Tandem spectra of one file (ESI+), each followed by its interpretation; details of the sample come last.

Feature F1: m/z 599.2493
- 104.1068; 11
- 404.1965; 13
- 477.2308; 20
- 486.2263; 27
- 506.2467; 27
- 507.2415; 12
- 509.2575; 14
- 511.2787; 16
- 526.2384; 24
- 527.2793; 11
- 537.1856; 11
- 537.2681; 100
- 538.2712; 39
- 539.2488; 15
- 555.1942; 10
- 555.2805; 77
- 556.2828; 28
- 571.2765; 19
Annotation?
Ion formula probably C33H35N4O7+. This scan alone may not settle the call. Much of the strong signal is not assigned to this ion. Observed at 18.4 min.

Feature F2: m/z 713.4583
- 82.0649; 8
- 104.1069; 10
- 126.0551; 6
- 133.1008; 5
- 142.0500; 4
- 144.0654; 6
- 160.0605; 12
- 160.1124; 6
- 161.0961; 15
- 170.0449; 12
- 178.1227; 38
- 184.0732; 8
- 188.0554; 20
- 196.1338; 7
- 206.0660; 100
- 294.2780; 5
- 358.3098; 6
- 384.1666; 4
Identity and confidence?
Ion formula probably C37H65N2O11+. Observed at 18.6 min.
Annotated peaks: m/z 358.3098 C24H40NO+ | m/z 206.0660 C7H12NO6+ | m/z 196.1338 C11H18NO2+ | m/z 188.0554 C7H10NO5+ | m/z 178.1227 C11H16NO+ | m/z 170.0449 C7H8NO4+ | m/z 161.0961 C11H13O+ | m/z 160.1124 C11H14N+ | m/z 160.0605 C6H10NO4+ | m/z 144.0654 C6H10NO3+ | m/z 133.1008 C10H13+ | m/z 126.0551 C6H8NO2+ | m/z 104.1069 C5H14NO+ | m/z 82.0649 C5H8N+

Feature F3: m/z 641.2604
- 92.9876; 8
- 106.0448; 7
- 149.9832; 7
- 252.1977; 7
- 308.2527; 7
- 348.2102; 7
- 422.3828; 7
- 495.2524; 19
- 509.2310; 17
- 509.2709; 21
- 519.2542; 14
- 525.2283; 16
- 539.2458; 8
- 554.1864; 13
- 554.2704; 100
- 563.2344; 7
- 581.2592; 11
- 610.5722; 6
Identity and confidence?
Ion formula probably C35H37N4O8+. This scan alone may not settle the call. Observed at 18.6 min.

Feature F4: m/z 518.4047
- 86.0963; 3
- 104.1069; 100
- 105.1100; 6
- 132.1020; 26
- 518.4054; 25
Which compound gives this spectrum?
[M+H]+ of C28H55NO7; a weak lead is LDGCC 18:0, CCCCCCCCCCCCCCCCCC(=O)OCC(O)COC(OCC[N+](C)(C)C)C(=O)[O-] or something close to it. Observed at 18.7 min.
Annotated peaks: m/z 518.4054 C28H56NO7+ (precursor) | m/z 132.1020 C6H14NO2+ | m/z 104.1069 C5H14NO+
Possible structures for C28H55NO7 [M+H]+ (probability): LDGCC 18:0, CCCCCCCCCCCCCCCCCC(=O)OCC(O)COC(OCC[N+](C)(C)C)C(=O)[O-], p=0.63 | something else, p=0.37

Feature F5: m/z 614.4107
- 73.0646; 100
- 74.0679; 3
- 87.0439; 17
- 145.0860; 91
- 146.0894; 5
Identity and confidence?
C29H60NO12+; most likely C29H56O12 as [M+NH4]+. No structure assigned. Observed at 18.7 min.
Annotated peaks: m/z 145.0860 C7H13O3+ | m/z 87.0439 C4H7O2+ | m/z 73.0646 C4H9O+

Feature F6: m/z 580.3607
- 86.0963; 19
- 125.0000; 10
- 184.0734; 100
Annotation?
C28H55NO9P+; most likely C28H54NO9P as [M+H]+. No structure assigned. Likely class: Glycerophospholipids. Observed at 18.7 min.
Annotated peaks: m/z 184.0734 C5H15NO4P+ | m/z 125.0000 C2H6O4P+ | m/z 86.0963 C5H12N+

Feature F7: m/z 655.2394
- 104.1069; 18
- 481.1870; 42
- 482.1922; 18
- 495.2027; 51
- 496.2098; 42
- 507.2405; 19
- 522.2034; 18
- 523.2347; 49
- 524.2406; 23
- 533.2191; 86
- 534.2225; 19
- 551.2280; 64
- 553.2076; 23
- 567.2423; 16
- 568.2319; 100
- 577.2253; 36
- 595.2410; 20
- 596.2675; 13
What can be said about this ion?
Low-mass fragments fit 104.1069 C5H14NO+. Commonly read as 104.1069 (choline), though other structures fit. No formula scored well. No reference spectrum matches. Observed at 18.7 min.

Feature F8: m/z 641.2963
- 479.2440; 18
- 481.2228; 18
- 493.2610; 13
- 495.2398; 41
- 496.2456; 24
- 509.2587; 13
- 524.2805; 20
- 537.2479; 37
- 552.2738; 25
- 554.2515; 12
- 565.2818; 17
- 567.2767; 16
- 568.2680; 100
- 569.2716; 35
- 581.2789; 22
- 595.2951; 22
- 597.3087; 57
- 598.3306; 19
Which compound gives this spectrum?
Ion formula probably C36H41N4O7+. Observed at 19.0 min.
Annotated peaks: m/z 597.3087 C35H41N4O5+ | m/z 565.2818 C34H37N4O4+ | m/z 554.2515 C32H34N4O5+• | m/z 552.2738 C35H38NO5+ | m/z 537.2479 C32H33N4O4+ | m/z 524.2805 C34H38NO4+ | m/z 495.2398 C30H31N4O3+ | m/z 479.2440 C30H31N4O2+

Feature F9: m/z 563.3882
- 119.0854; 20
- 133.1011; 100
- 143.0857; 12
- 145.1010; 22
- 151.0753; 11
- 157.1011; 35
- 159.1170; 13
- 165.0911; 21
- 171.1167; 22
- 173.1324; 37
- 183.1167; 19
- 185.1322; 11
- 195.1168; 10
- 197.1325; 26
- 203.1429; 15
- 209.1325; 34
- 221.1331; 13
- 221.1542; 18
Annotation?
C40H51O2+; most likely C40H50O2 as [M+H]+. No structure assigned. Likely class: Prenol lipids. Observed at 19.0 min.
Annotated peaks: m/z 221.1542 C14H21O2+ | m/z 221.1331 C17H17+ | m/z 209.1325 C16H17+ | m/z 203.1429 C14H19O+ | m/z 197.1325 C15H17+ | m/z 195.1168 C15H15+ | m/z 185.1322 C14H17+ | m/z 183.1167 C14H15+ | m/z 173.1324 C13H17+ | m/z 171.1167 C13H15+ | m/z 165.0911 C10H13O2+ | m/z 159.1170 C12H15+ | m/z 157.1011 C12H13+ | m/z 151.0753 C9H11O2+ | m/z 145.1010 C11H13+ | m/z 143.0857 C11H11+ | m/z 133.1011 C10H13+ | m/z 119.0854 C9H11+

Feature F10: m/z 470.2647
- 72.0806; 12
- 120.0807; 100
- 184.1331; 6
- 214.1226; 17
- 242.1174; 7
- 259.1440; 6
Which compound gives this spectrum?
Ion formula probably C26H36N3O5+. Observed at 19.1 min.
Annotated peaks: m/z 259.1440 C15H19N2O2+ | m/z 242.1174 C15H16NO2+ | m/z 214.1226 C14H16NO+ | m/z 184.1331 C10H18NO2+ | m/z 120.0807 C8H10N+ | m/z 72.0806 C4H10N+

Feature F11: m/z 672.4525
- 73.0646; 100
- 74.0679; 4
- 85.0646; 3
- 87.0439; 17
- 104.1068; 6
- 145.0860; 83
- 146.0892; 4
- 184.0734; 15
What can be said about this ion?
C32H66NO13+; most likely C32H62O13 as [M+NH4]+. No structure assigned. Observed at 19.1 min.
Annotated peaks: m/z 184.0734 C9H12O4+• | m/z 145.0860 C7H13O3+ | m/z 87.0439 C4H7O2+ | m/z 73.0646 C4H9O+

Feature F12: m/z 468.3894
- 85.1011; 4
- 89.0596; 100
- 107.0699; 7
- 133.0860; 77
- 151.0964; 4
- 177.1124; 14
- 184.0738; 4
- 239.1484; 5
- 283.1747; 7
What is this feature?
C24H54NO7+; most likely C24H50O7 as [M+NH4]+. No structure assigned. Observed at 19.2 min.
Annotated peaks: m/z 283.1747 C12H27O7+ | m/z 239.1484 C10H23O6+ | m/z 151.0964 C6H15O4+ | m/z 107.0699 C4H11O3+
Possible structures for C24H50O7 [M+NH4]+ (probability): Hexaethylene glycol monododecyl ether, CCCCCCCCCCCCOCCOCCOCCOCCOCCOCCO, p=0.38 | CCCCCCCCCCC(C)OCCOCCOCCOCCOCCOCCO (in silico), p=0.05 | something else, p=0.57

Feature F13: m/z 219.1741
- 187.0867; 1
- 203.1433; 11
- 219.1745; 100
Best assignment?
Ion formula C15H23O+; adduct and structure open. This scan alone may not settle the call. Observed at 19.2 min.
Annotated peaks: m/z 219.1745 C15H23O+ (precursor) | m/z 203.1433 C14H19O+

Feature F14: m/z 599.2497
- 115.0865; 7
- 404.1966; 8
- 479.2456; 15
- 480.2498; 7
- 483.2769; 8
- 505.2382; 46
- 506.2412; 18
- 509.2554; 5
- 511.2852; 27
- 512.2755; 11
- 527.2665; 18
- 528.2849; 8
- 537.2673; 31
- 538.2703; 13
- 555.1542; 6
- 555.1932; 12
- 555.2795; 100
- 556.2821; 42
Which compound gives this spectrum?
Ion formula C33H35N4O7+; adduct and structure open. This scan alone may not settle the call. Much of the strong signal is not assigned to this ion. Observed at 19.3 min.

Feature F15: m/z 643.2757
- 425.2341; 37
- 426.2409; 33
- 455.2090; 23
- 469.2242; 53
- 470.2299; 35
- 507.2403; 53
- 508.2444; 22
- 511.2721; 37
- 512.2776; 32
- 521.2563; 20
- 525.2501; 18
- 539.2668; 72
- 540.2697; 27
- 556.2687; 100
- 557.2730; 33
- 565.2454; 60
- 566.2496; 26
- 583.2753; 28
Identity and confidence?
C35H39N4O8+; most likely C35H38N4O8 as [M+H]+. No structure assigned. Likely class: Tetrapyrroles and derivatives. Observed at 19.3 min.
Annotated peaks: m/z 565.2454 C33H33N4O5+ | m/z 556.2687 C34H38NO6+ | m/z 525.2501 C31H33N4O4+ | m/z 521.2563 C34H35NO4+• | m/z 512.2776 C31H36N4O3+• | m/z 511.2721 C33H37NO4+• | m/z 469.2242 C28H29N4O3+ | m/z 425.2341 C27H29N4O+

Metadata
Source given for the study: environmental samples
Acquired on: Q Exactive
Preparation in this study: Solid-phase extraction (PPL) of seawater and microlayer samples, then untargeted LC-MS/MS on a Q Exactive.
Extract: solid-phase extraction (PPL)
Material: total organic matter
Setting: seaspray mesocosm
Data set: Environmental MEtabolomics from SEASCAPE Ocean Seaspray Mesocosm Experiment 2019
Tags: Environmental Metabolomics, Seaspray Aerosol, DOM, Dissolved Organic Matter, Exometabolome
